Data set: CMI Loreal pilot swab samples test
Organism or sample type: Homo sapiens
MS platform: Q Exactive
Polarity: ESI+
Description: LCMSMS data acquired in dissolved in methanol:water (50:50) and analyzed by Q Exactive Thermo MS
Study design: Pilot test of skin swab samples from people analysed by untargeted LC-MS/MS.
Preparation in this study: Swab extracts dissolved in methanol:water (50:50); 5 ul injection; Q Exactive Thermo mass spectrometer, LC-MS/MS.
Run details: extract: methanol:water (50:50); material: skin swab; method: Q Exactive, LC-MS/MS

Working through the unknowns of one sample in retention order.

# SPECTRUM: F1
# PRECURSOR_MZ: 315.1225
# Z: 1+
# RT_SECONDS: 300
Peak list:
(149.060 100%) "C9H9O2+",(105.034 17%) "C7H5O+",(150.063 10%),(106.037 1%)
//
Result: Tentatively Diethylene glycol dibenzoate, O=C(OCCOCCOC(=O)c1ccccc1)c1ccccc1 (C18H18O5, [M+H]+). Confidence 0.56.
Ranked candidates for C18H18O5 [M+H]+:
- 0.56 Diethylene glycol dibenzoate, O=C(OCCOCCOC(=O)c1ccccc1)c1ccccc1
- 0.44 none of these

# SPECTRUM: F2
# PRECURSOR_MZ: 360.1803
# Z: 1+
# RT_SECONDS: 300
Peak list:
(149.060 100%) "C9H9O2+",(150.063 18%),(105.033 11%) "C7H5O+",(91.890 2%),(106.050 2%),(193.867 2%),(148.837 2%),(350.376 2%),(106.037 2%),(224.120 2%)
(265.925 2%),(87.007 2%),(109.904 1%),(79.882 1%),(60.045 1%)
//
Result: Tentative composition C20H26NO5+. Confidence 0.53.

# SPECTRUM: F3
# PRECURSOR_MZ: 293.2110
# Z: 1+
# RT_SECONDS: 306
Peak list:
(293.211 100%) "C18H29O3+ precursor",(90.977 88%),(95.049 31%) "C6H7O+",(158.964 26%),(125.096 26%) "C8H13O+",(277.216 22%),(93.070 21%) "C7H9+",(275.201 20%) "C18H27O2+ (H2O lost)",(81.070 18%) "C6H9+",(119.086 18%) "C9H11+"
(80.948 17%),(163.075 16%) "C10H11O2+",(67.055 16%) "C5H7+",(71.086 16%) "C5H11+",(107.086 15%) "C8H11+",(95.086 15%) "C7H11+",(109.101 15%) "C8H13+",(69.070 15%) "C5H9+",(151.112 15%) "C10H15O+",(57.070 14%) "C4H9+"
(89.060 13%),(79.054 13%) "C6H7+"
//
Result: Ion formula C18H29O3+; adduct and structure open. A better scan would help confirm this. Confidence 0.98.

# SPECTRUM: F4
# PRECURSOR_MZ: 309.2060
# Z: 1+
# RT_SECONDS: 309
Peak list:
(293.211 100%),(291.195 77%) "C18H27O3+ (H2O lost)",(193.123 56%) "C12H17O2+",(71.086 26%) "C5H11+",(165.091 21%) "C10H13O2+",(95.086 20%) "C7H11+",(90.977 17%),(69.070 17%) "C5H9+",(107.086 16%) "C8H11+",(99.080 15%) "C6H11O+"
(292.199 15%),(57.070 14%) "C4H9+",(142.939 13%),(67.055 12%) "C5H7+",(167.107 12%) "C10H15O2+",(109.101 12%) "C8H13+",(93.070 11%) "C7H9+",(275.200 11%),(309.206 11%) "C18H29O4+ precursor",(85.101 10%) "C6H13+"
(133.101 10%) "C10H13+",(263.200 9%) "C17H27O2+ (CH2O2 lost)"
//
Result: Ion formula C18H29O4+; adduct and structure open. This ion alone may not settle the call. Confidence 0.94.

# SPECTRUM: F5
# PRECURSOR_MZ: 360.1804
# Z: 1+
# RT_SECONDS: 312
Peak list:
(149.060 100%) "C9H9O2+",(95.086 13%) "C7H11+",(105.034 9%) "C7H5O+",(81.070 9%) "C6H9+",(121.101 8%) "C9H13+",(109.101 8%) "C8H13+",(163.075 8%) "C10H11O2+",(107.086 7%) "C8H11+",(119.085 7%) "C9H11+",(163.148 6%) "C12H19+"
(91.890 6%),(284.075 4%),(84.052 4%),(151.112 4%),(83.086 4%),(141.091 4%),(243.135 4%),(173.893 4%),(133.896 4%),(60.045 4%)
(67.055 3%),(99.044 3%)
//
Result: Tentative composition C20H26NO5+. Confidence 0.87.

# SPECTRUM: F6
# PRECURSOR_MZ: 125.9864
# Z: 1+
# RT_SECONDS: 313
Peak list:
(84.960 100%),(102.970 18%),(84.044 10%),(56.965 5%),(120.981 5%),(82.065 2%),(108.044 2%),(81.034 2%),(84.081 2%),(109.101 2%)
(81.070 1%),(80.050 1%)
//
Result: Likely calcium adduct ion: CaC3H4NO2+. Confidence 0.65.

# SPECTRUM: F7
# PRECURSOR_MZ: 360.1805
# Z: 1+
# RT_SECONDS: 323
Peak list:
(149.060 100%) "C9H9O2+",(105.034 34%) "C7H5O+",(95.085 20%) "C7H11+",(163.075 18%) "C10H11O2+",(109.101 17%) "C8H13+",(177.091 14%) "C11H13O2+",(107.086 11%) "C8H11+",(327.251 10%),(69.070 10%) "C5H9+",(74.097 10%) "C4H12N+"
(91.889 10%),(319.130 10%),(119.086 10%) "C9H11+",(81.070 9%) "C6H9+",(150.063 9%),(83.086 9%) "C6H11+",(177.982 8%),(193.876 8%),(149.133 8%) "C11H17+",(252.196 8%)
(189.027 8%),(116.053 7%)
//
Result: Likely formula C20H25NO5 ([M+H]+, ion C20H26NO5+). Confidence 0.80.

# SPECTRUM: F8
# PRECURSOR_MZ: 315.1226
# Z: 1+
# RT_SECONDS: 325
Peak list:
(149.060 100%) "C9H9O2+",(105.034 17%) "C7H5O+",(150.063 10%),(106.086 1%),(106.037 1%)
//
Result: Tentatively Diethylene glycol dibenzoate, O=C(OCCOCCOC(=O)c1ccccc1)c1ccccc1 (C18H18O5, [M+H]+). Confidence 0.56.
Ranked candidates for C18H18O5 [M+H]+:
- 0.56 Diethylene glycol dibenzoate, O=C(OCCOCCOC(=O)c1ccccc1)c1ccccc1
- 0.44 none of these

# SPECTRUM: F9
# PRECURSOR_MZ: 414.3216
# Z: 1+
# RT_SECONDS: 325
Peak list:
(74.097 100%) "C4H12N+",(119.086 99%) "C9H11+",(85.029 29%) "C4H5O2+",(163.075 16%) "C10H11O2+",(93.070 12%) "C7H9+",(149.060 12%) "C9H9O2+",(105.034 12%) "C7H5O+",(351.253 11%) "C21H35O4+ (C2H9NO lost)",(277.216 10%),(81.070 9%) "C6H9+"
(297.278 9%) "C19H37O2+",(91.889 9%),(120.089 9%),(352.257 8%),(97.065 7%) "C6H9O+",(99.044 7%) "C5H7O2+",(111.044 6%) "C6H7O2+",(71.086 6%) "C5H11+",(121.102 6%) "C9H13+",(135.117 6%) "C10H15+"
(69.070 6%) "C5H9+",(111.081 6%) "C7H11O+"
//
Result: Tentative composition C23H44NO5+. Confidence 0.59.

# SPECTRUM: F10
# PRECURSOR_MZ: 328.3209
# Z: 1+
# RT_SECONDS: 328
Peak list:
(328.321 100%) "C20H42NO2+ precursor",(104.071 24%) "C4H10NO2+",(58.066 18%) "C3H8N+",(57.070 7%) "C4H9+",(71.086 4%) "C5H11+",(85.101 2%) "C6H13+",(105.074 1%),(59.069 1%),(125.096 1%),(95.086 1%)
(163.075 1%),(109.101 1%)
//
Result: [M+H]+ of C20H41NO2; probably carboxymethyl-hexadecyl-dimethylazanium, CCCCCCCCCCCCCCCC[N+](C)(C)CC(=O)[O-] or a near isomer. Confidence 0.81.
Ranked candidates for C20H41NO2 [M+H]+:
- 0.81 carboxymethyl-hexadecyl-dimethylazanium, CCCCCCCCCCCCCCCC[N+](C)(C)CC(=O)[O-]
- 0.19 none of these

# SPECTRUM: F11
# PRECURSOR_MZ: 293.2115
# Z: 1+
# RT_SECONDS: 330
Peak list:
(221.117 100%) "C13H17O3+ (C5H12 lost)",(90.977 53%),(203.107 41%),(161.096 29%) "C11H13O+",(57.070 27%) "C4H9+",(158.964 22%),(165.055 16%) "C9H9O3+",(123.081 15%) "C8H11O+",(80.948 14%),(81.070 12%) "C6H9+"
(151.112 11%) "C10H15O+",(107.086 11%) "C8H11+",(175.112 10%) "C12H15O+",(67.055 9%) "C5H7+",(179.107 9%) "C11H15O2+",(275.201 9%) "C18H27O2+ (H2O lost)",(69.070 8%) "C5H9+",(79.055 8%) "C6H7+",(95.086 8%) "C7H11+",(293.211 8%) "C18H29O3+ precursor"
(105.070 8%) "C8H9+",(93.070 7%) "C7H9+"
//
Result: Ion formula C18H29O3+; adduct and structure open. A better scan would help confirm this. Confidence 0.91.

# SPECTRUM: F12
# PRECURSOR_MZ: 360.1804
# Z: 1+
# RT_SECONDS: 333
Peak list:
(163.075 100%) "C10H11O2+",(105.034 39%) "C7H5O+",(164.079 11%),(106.037 3%)
//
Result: [M+NH4]+ of C20H22O5; probably Di(propylene glycol) dibenzoate, CC(COCC(C)OC(=O)c1ccccc1)OC(=O)c1ccccc1 or a near isomer. Class: Benzene and substituted derivatives. Confidence 0.83.
Ranked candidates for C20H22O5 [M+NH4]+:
- 0.43 Di(propylene glycol) dibenzoate, CC(COCC(C)OC(=O)c1ccccc1)OC(=O)c1ccccc1
- 0.14 2-(2-benzoyloxypropoxy)propyl benzoate, CC(COC(=O)c1ccccc1)OCC(C)OC(=O)c1ccccc1
- 0.06 2-(1-benzoyloxypropan-2-yloxy)propyl benzoate, CC(COC(=O)c1ccccc1)OC(C)COC(=O)c1ccccc1
- 0.04 3-(3-benzoyloxypropoxy)propyl benzoate, O=C(OCCCOCCCOC(=O)c1ccccc1)c1ccccc1
- 0.33 none of these

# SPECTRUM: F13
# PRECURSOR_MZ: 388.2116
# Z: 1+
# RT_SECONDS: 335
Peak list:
(163.075 100%) "C10H11O2+",(105.034 23%) "C7H5O+",(164.079 14%),(106.037 2%),(103.854 1%),(133.012 1%),(126.853 1%),(329.983 1%),(180.806 1%)
//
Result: Tentative composition C22H30NO5+. Confidence 0.90.

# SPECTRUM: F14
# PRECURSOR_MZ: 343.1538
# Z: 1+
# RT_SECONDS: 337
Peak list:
(163.075 100%) "C10H11O2+",(105.034 73%) "C7H5O+",(164.079 11%),(106.037 6%)
//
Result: Tentatively Di(propylene glycol) dibenzoate, CC(COCC(C)OC(=O)c1ccccc1)OC(=O)c1ccccc1 (C20H22O5, [M+H]+). Class: Benzene and substituted derivatives. Confidence 0.61.
Ranked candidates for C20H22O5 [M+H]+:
- 0.61 Di(propylene glycol) dibenzoate, CC(COCC(C)OC(=O)c1ccccc1)OC(=O)c1ccccc1
- 0.11 2-(2-benzoyloxypropoxy)propyl benzoate, CC(COC(=O)c1ccccc1)OCC(C)OC(=O)c1ccccc1
- 0.10 3-(3-benzoyloxypropoxy)propyl benzoate, O=C(OCCCOCCCOC(=O)c1ccccc1)c1ccccc1
- 0.09 2-(1-benzoyloxypropan-2-yloxy)propyl benzoate, CC(COC(=O)c1ccccc1)OC(C)COC(=O)c1ccccc1
- 0.09 none of these

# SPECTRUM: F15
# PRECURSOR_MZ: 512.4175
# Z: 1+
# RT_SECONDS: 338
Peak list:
(89.060 100%) "C4H9O2+",(133.086 55%) "C6H13O3+",(57.070 44%) "C4H9+",(71.086 37%) "C5H11+",(85.101 33%) "C6H13+",(177.112 12%) "C8H17O4+",(327.201 7%) "C14H31O8+",(87.044 6%) "C4H7O2+",(97.101 5%) "C7H13+",(90.063 5%)
(69.070 5%) "C5H9+",(117.091 5%) "C6H13O2+",(134.089 4%),(73.065 4%),(111.117 4%),(83.086 3%),(495.389 3%),(99.117 3%),(221.138 3%),(113.133 2%)
(58.074 2%),(86.105 2%)
//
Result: Tentatively Dodecylheptaglycol, CCCCCCCCCCCCOCCOCCOCCOCCOCCOCCOCCO or a related isomer (C26H54O8, [M+NH4]+). Confidence 0.54.
Ranked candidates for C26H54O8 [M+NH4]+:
- 0.54 Dodecylheptaglycol, CCCCCCCCCCCCOCCOCCOCCOCCOCCOCCOCCO
- 0.46 none of these
